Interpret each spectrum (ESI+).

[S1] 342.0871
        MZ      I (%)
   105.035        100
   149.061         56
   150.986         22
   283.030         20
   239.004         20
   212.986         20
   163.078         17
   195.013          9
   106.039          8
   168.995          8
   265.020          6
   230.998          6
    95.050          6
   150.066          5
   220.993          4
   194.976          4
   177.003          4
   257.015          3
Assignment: Formula candidates: C10H21N3O6PS+, score 0.27; C11H21ClN3O5S+, score 0.25. RT 6.0 min.

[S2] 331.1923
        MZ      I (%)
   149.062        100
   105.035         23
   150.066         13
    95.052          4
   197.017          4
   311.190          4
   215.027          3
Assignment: Best ion formula, uncertain: C18H28NaO4+. This ion alone may not settle the call. Much of the strong signal is not assigned to this ion. RT 6.4 min.

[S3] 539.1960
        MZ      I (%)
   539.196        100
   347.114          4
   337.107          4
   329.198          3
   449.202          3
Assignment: Best ion formula, uncertain: C27H32NaO10+. This ion alone may not settle the call. Estimated probability 0.78. RT 6.5 min.

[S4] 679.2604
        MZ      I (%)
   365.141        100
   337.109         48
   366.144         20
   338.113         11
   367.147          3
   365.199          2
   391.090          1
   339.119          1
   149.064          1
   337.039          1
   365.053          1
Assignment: Formula candidates: C33H43O15+, score 0.52. If right, neutral C33H42O15, [M+H]+. RT 6.0 min.

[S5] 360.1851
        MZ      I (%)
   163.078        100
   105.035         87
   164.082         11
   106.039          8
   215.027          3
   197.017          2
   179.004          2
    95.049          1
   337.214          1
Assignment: No confident match or formula. RT 6.8 min.

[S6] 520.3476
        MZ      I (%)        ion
   184.076        100 C12H10NO+
   520.346         28 C26H51NO7P+ (precursor)
   104.108         12 C5H14NO+
   185.078          6
   337.114          5
   502.337          5
   215.024          4
   105.111          4
   258.114          4
   337.276          4
   125.000          3
Assignment: Likely formula C26H50NO7P ([M+H]+, ion C26H51NO7P+). Estimated probability 0.98. RT 6.3 min.

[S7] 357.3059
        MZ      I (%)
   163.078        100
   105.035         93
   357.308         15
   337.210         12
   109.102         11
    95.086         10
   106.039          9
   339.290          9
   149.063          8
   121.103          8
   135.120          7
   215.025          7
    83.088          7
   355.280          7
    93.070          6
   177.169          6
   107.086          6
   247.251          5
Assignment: Fragments with one fitting formula: 121.103 C9H13+, 95.086 C7H11+. RT 6.7 min.

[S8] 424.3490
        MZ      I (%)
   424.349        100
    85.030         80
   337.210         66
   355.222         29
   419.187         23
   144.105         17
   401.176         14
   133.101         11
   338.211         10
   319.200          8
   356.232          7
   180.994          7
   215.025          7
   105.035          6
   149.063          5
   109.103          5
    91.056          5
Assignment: Fragments with one fitting formula: 109.103 C8H13+, 85.030 C4H5O2+. RT 6.9 min.

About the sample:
Organism or sample type: Homo sapiens
Instrument: maXis
Preparation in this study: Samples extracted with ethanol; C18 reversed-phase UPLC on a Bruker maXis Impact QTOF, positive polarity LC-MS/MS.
Method: C18 RP-UPLC maXis Impact positive mode
Clinical group: healthy late preterm infant
Material: feces
